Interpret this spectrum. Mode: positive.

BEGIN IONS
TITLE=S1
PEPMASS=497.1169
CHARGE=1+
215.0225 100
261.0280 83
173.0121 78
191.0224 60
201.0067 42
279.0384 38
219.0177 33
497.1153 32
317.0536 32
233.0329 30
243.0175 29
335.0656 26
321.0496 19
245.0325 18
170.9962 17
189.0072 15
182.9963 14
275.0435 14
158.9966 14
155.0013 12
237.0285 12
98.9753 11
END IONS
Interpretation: Precursor loses C6H10O5 to 335.0656, C6H12O6 to 317.0536, C12H20O10 to 173.0121. No confident formula. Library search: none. RT = 0.5 min

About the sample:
Source given for the study: Homo sapiens
Mass spectrometer: Q Exactive
Study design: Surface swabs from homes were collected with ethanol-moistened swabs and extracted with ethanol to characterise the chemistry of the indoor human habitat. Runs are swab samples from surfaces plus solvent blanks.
Extract: ethanol
Material: surface swab
Setting: house
Data set: Homechem LCMS data
